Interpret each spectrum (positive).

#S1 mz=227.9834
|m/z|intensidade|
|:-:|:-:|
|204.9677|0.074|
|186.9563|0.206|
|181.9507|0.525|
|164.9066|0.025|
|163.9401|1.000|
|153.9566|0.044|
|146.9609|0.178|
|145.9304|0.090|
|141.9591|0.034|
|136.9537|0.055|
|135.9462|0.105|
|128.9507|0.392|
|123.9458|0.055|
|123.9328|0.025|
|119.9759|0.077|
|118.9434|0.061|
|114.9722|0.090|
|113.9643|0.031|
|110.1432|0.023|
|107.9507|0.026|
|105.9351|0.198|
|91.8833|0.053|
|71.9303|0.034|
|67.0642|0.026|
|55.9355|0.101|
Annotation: Likely inorganic or metal-containing ion. Confidence 0.80. RT 62.0 min.

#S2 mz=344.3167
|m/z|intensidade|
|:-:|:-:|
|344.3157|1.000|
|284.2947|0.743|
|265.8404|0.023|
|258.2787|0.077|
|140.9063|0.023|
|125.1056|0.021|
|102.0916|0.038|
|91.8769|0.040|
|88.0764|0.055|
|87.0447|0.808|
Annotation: Likely formula C20H41NO3 ([M+H]+, ion C20H42NO3+). Confidence 0.90. RT 62.1 min.
Ranked candidates for C20H41NO3 [M+H]+: CCCCCCCCCCCCCCN(CCO)CCOC(C)=O (in silico), p=19%; something else, p=81%
Peaks: 87.0447 C4H7O2+; 88.0764 C4H10NO+; 102.0916 C5H12NO+; 258.2787 C16H36NO+ (C4H6O2 lost); 284.2947 C18H38NO+ (C2H4O2 lost); 344.3157 C20H42NO3+ (precursor)

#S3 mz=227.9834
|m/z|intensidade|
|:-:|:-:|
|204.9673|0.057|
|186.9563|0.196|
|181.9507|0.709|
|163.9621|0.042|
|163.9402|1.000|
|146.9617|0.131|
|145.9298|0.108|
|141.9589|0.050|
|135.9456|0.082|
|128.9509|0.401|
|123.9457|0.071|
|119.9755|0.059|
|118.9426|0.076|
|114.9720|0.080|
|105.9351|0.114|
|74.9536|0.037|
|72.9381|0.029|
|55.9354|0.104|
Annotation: Likely inorganic or metal-containing ion. Confidence 0.80. RT 62.1 min.

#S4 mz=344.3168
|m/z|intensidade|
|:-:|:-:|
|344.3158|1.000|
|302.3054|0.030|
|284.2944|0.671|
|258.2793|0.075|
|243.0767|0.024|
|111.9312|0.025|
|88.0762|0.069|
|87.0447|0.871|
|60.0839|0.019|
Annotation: Likely formula C20H41NO3 ([M+H]+, ion C20H42NO3+). Confidence 0.90. RT 62.1 min.
Ranked candidates for C20H41NO3 [M+H]+: CCCCCCCCCCCCCCN(CCO)CCOC(C)=O (in silico), p=19%; something else, p=81%
Peaks: 87.0447 C4H7O2+; 88.0762 C4H10NO+; 258.2793 C16H36NO+ (C4H6O2 lost); 284.2944 C18H38NO+ (C2H4O2 lost); 344.3158 C20H42NO3+ (precursor)

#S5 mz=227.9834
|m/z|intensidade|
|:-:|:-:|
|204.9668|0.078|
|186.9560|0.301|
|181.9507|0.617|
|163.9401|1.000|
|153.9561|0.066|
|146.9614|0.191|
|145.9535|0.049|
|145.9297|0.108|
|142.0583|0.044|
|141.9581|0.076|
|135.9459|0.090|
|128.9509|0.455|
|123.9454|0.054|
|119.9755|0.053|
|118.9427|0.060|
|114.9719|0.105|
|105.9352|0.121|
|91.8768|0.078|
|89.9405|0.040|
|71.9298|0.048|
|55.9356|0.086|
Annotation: Likely inorganic or metal-containing ion. Confidence 0.80. RT 62.1 min.

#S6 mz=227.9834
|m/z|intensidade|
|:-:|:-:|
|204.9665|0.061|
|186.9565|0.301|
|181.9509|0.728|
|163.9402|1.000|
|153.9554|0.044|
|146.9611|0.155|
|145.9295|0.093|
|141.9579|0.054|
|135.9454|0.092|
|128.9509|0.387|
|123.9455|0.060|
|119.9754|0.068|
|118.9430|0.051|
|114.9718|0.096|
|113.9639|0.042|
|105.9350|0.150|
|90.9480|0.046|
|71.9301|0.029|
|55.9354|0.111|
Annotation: Likely inorganic or metal-containing ion. Confidence 0.80. RT 62.1 min.

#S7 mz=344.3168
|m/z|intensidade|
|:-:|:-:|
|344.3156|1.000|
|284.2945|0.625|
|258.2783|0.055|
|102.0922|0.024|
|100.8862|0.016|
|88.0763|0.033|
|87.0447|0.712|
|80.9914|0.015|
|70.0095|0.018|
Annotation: Likely formula C20H41NO3 ([M+H]+, ion C20H42NO3+). Confidence 0.90. RT 62.1 min.
Ranked candidates for C20H41NO3 [M+H]+: CCCCCCCCCCCCCCN(CCO)CCOC(C)=O (in silico), p=19%; something else, p=81%
Peaks: 87.0447 C4H7O2+; 88.0763 C4H10NO+; 284.2945 C18H38NO+ (C2H4O2 lost); 344.3156 C20H42NO3+ (precursor)

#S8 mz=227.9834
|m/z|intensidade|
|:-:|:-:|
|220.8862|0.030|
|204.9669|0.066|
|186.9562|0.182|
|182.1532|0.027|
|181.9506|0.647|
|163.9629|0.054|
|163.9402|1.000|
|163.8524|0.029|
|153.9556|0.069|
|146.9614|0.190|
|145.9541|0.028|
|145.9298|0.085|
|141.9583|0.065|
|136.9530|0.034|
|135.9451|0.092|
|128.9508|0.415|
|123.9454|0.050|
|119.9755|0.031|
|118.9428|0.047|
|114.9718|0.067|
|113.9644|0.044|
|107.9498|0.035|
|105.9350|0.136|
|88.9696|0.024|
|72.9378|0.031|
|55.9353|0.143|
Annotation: Likely inorganic or metal-containing ion. Confidence 0.80. RT 62.1 min.

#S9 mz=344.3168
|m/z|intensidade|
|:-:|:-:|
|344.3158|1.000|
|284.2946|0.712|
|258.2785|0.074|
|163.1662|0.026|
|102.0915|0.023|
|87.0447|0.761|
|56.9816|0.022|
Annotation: Likely formula C20H41NO3 ([M+H]+, ion C20H42NO3+). Confidence 0.90. RT 62.2 min.
Ranked candidates for C20H41NO3 [M+H]+: CCCCCCCCCCCCCCN(CCO)CCOC(C)=O (in silico), p=19%; something else, p=81%
Peaks: 87.0447 C4H7O2+; 258.2785 C16H36NO+ (C4H6O2 lost); 284.2946 C18H38NO+ (C2H4O2 lost); 344.3158 C20H42NO3+ (precursor)

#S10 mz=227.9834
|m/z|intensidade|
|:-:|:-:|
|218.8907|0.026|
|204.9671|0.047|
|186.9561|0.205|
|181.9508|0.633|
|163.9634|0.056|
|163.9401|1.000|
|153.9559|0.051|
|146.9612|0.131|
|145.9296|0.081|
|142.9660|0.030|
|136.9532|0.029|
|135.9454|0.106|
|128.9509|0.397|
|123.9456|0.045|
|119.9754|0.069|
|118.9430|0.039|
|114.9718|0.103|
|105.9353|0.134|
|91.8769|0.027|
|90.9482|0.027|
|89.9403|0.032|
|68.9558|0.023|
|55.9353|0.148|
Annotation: Likely inorganic or metal-containing ion. Confidence 0.80. RT 62.2 min.

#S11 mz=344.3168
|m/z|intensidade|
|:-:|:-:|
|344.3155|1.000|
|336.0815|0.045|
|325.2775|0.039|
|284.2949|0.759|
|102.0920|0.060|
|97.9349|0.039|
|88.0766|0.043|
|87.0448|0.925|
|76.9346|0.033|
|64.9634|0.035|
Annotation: Likely formula C20H41NO3 ([M+H]+, ion C20H42NO3+). Confidence 0.89. RT 62.2 min.
Ranked candidates for C20H41NO3 [M+H]+: CCCCCCCCCCCCCCN(CCO)CCOC(C)=O (in silico), p=19%; something else, p=81%
Peaks: 87.0448 C4H7O2+; 88.0766 C4H10NO+; 102.0920 C5H12NO+; 284.2949 C18H38NO+ (C2H4O2 lost); 344.3155 C20H42NO3+ (precursor)

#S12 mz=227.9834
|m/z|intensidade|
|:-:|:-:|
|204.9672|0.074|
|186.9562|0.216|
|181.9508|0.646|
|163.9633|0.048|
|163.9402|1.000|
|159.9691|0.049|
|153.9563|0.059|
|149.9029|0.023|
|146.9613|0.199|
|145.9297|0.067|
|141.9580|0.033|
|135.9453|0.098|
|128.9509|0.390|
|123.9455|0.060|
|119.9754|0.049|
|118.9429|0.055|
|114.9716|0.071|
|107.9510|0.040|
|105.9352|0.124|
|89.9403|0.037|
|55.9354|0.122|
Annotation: Likely inorganic or metal-containing ion. Confidence 0.80. RT 62.2 min.

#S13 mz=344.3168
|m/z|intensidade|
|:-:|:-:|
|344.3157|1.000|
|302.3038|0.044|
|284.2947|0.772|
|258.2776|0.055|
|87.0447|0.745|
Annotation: Likely formula C20H41NO3 ([M+H]+, ion C20H42NO3+). Confidence 0.89. RT 62.2 min.
Ranked candidates for C20H41NO3 [M+H]+: CCCCCCCCCCCCCCN(CCO)CCOC(C)=O (in silico), p=19%; something else, p=81%
Peaks: 87.0447 C4H7O2+; 284.2947 C18H38NO+ (C2H4O2 lost); 344.3157 C20H42NO3+ (precursor)

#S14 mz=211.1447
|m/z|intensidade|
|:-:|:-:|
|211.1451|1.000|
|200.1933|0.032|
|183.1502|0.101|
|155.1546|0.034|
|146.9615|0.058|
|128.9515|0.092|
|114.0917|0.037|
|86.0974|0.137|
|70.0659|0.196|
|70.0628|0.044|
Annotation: Likely formula C11H18N2O2 ([M+H]+, ion C11H19N2O2+). Confidence 0.86. RT 62.2 min.
Ranked candidates for C11H18N2O2 [M+H]+: Cyclo(proline-leucine), CC(C)CC1NC(=O)C2CCCN2C1=O, p=35%; something else, p=65%
Peaks: 70.0659 C4H8N+ (C7H11NO2 lost); 86.0974 C5H12N+ (C6H7NO2 lost); 114.0917 C6H12NO+ (C5H7NO lost); 155.1546 C9H19N2+ (C2O2 lost); 183.1502 C10H19N2O+ (CO lost); 211.1451 C11H19N2O2+ (precursor)

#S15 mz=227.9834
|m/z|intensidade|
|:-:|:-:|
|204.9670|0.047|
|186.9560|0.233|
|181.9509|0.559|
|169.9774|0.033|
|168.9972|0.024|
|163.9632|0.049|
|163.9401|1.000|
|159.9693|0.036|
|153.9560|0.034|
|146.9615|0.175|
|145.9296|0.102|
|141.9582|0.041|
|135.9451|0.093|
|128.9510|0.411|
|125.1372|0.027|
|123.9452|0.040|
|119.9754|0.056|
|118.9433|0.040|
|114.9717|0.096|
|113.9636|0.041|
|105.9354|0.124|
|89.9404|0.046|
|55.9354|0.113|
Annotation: Likely inorganic or metal-containing ion. Confidence 0.80. RT 62.2 min.

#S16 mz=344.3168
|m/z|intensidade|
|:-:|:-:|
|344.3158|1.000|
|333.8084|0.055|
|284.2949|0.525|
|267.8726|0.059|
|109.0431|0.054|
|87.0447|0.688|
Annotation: Likely formula C20H41NO3 ([M+H]+, ion C20H42NO3+). Confidence 0.74. RT 62.2 min.
Peaks: 87.0447 C4H7O2+; 284.2949 C18H38NO+ (C2H4O2 lost); 344.3158 C20H42NO3+ (precursor)

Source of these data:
Source: Streptomyces coelicolor
MS platform: Diones UltiMate 3000
Preparation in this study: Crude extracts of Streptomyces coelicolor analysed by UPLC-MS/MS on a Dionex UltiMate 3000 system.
Study: Streptomyces data August 2019
